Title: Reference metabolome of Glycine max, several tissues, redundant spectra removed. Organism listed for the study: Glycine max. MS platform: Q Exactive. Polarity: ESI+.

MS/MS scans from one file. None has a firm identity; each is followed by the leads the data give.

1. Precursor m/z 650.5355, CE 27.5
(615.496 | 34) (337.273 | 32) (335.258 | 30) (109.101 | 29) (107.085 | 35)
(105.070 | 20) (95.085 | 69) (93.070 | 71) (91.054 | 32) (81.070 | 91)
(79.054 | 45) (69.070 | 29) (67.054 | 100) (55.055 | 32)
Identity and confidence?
Main product ions: 95.085 C7H11+, 93.070 C7H9+, 81.070 C6H9+, 67.054 C5H7+. Best ion formula, uncertain: C39H72NO6+.

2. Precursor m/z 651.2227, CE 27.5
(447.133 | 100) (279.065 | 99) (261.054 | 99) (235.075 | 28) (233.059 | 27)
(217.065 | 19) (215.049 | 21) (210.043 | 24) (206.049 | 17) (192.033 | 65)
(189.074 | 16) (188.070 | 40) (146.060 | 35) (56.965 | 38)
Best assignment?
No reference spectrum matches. No formula scored well.

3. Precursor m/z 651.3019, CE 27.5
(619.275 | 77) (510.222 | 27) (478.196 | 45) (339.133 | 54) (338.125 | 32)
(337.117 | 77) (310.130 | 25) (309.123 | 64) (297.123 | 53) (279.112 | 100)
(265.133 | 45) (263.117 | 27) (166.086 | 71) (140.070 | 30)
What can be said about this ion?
Assigned ions: 619.275 C33H39N4O8+, 339.133 C19H19N2O4+, 337.117 C19H17N2O4+, 309.123 C18H17N2O3+, 279.112 C17H15N2O2+, 166.086 C9H12NO2+. Likely formula C34H42N4O9 ([M+H]+, ion C34H43N4O9+). Likely class: Tetrapyrroles and derivatives. Confidence 0.81.
Candidates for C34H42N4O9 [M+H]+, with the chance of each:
  COC(=O)C1C(=O)c2c([nH]c(CC3NC(=O)C(C)=C3CCO)c2C)C1c1[nH]c(CC2NC(=O)C(CCO)=C2C)c(C)c1CCC(=O)O (in silico) (0.06)
  COC(=O)C1C(=O)c2c([nH]c(Cc3[nH]c(C=O)c(C)c3CCO)c2C)C1c1[nH]c(CC2NC(=O)C(CO)C2C)c(C)c1CCC(=O)O (in silico) (0.04)
  something else (0.90)

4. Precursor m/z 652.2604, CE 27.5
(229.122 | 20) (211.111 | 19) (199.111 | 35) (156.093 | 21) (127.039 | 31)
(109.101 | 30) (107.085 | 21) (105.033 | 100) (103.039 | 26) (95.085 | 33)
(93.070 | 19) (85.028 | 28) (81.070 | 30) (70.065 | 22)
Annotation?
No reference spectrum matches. Candidate ion formulas, none certain: C31H42NO14+ 0.74. Assuming C31H42NO14+: assigned ions: 199.111 C14H15O+, 105.033 C7H5O+, 95.085 C7H11+.

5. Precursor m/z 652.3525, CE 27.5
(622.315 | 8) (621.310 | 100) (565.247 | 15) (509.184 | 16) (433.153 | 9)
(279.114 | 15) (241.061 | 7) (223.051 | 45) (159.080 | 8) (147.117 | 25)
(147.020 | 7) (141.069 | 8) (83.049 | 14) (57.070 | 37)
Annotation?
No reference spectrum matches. No formula scored well. Precursor loses CH5N to 621.310. Fragments with one fitting formula: 147.117 C11H15+, 141.069 C11H9+, 83.049 C5H7O+, 57.070 C4H9+.

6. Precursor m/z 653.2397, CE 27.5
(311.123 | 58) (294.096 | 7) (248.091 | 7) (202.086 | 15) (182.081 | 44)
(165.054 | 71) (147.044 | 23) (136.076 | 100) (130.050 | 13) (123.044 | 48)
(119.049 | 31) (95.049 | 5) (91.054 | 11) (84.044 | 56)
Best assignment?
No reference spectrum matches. Candidate ion formulas, none certain: C26H41N2O17+ 0.89. Assuming C26H41N2O17+: main product ions: 311.123 C14H19N2O6+, 165.054 C9H9O3+, 136.076 C8H10NO+, 84.044 C4H6NO+.

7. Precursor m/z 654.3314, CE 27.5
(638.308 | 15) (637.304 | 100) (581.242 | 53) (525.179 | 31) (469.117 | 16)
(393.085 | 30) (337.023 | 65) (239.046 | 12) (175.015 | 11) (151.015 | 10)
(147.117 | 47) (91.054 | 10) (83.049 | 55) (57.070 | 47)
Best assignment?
Fragments: 637.304 C33H51O8P2+, 337.023 C11H15O8P2+. Tentatively CC(C)(C)c1ccc(OP2(=O)OCC3(CO2)COP(=O)(Oc2ccc(C(C)(C)C)cc2C(C)(C)C)OC3)c(C(C)(C)C)c1 (C33H50O8P2, [M+NH4]+). Confidence 0.51.
Candidates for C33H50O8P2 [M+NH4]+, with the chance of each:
  CC(C)(C)c1ccc(OP2(=O)OCC3(CO2)COP(=O)(Oc2ccc(C(C)(C)C)cc2C(C)(C)C)OC3)c(C(C)(C)C)c1 (0.51)
  something else (0.49)

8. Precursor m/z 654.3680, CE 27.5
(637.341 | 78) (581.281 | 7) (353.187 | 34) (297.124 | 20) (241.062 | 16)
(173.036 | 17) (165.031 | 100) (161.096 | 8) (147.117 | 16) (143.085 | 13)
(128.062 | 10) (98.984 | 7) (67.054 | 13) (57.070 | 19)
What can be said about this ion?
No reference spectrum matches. No formula scored well. Precursor loses NH3 to 637.341. Fragments with one fitting formula: 147.117 C11H15+, 143.085 C11H11+, 67.054 C5H7+, 57.070 C4H9+.

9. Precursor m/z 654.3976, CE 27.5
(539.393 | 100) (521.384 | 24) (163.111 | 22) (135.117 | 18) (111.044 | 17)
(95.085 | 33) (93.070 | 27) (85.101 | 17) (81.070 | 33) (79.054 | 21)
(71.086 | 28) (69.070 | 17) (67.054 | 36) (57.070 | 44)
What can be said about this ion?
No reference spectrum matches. Candidate ion formulas, none certain: C31H61NO11P+ 0.36. Fragments with one fitting formula: 95.085 C7H11+, 81.070 C6H9+, 71.086 C5H11+, 67.054 C5H7+, 57.070 C4H9+.

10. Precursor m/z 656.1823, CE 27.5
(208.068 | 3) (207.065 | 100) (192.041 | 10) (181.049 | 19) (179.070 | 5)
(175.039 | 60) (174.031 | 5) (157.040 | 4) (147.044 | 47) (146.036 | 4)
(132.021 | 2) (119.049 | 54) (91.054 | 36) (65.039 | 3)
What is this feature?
Main product ions: 207.065 C11H11O4+, 181.049 C9H9O4+, 175.039 C10H7O3+, 147.044 C9H7O2+, 119.049 C8H7O+, 91.054 C7H7+. Likely formula C28H30O17 ([M+NH4]+, ion C28H34NO17+). Likely class: Organooxygen compounds. Confidence 0.75.

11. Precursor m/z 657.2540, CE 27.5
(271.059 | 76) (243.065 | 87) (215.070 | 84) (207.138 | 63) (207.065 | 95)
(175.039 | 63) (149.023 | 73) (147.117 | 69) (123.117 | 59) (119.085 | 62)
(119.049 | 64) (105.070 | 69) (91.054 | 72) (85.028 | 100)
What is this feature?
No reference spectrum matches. No formula scored well. Fragments with one fitting formula: 147.117 C11H15+, 119.085 C9H11+, 105.070 C8H9+, 91.054 C7H7+, 85.028 C4H5O2+. Commonly read as 91.054 (benzyl or tropylium), though other structures fit.

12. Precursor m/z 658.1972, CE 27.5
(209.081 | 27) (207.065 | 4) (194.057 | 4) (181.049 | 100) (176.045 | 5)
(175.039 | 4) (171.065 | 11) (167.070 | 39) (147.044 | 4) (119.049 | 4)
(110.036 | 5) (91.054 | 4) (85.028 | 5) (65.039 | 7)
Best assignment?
Main product ions: 209.081 C11H13O4+, 181.049 C9H9O4+, 171.065 C8H11O4+, 167.070 C9H11O3+, 85.028 C4H5O2+, 65.039 C5H5+. Best ion formula, uncertain: C28H36NO17+. Confidence 0.74.

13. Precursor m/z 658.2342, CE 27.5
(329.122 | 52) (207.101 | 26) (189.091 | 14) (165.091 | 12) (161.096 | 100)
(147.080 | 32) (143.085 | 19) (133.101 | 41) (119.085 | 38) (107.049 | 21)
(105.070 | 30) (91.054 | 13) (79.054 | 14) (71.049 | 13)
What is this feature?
Peaks explained: 329.122 C15H21O8+, 161.096 C11H13O+, 147.080 C10H11O+, 133.101 C10H13+, 119.085 C9H11+, 105.070 C8H9+. Best ion formula, uncertain: C29H40NO16+. Confidence 0.81.

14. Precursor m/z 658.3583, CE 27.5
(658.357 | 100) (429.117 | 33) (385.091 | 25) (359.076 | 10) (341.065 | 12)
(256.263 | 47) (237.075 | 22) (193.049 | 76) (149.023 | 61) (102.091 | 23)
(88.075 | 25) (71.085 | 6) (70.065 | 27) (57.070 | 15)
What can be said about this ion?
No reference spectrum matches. Candidate ion formulas, none certain: C36H52NO10+ 0.62. Assuming C36H52NO10+: fragments: 429.117 C22H21O9+, 385.091 C20H17O8+, 256.263 C16H34NO+, 237.075 C12H13O5+, 193.049 C10H9O4+, 149.023 C8H5O3+.

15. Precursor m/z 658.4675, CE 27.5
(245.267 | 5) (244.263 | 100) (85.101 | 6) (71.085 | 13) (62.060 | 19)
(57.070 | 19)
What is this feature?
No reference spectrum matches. Candidate ion formulas, none certain: C39H64NO7+ 0.82. The first would be C39H63NO7 as [M+H]+. Assuming C39H64NO7+: peaks explained: 244.263 C15H34NO+, 62.060 C2H8NO+, 57.070 C4H9+.
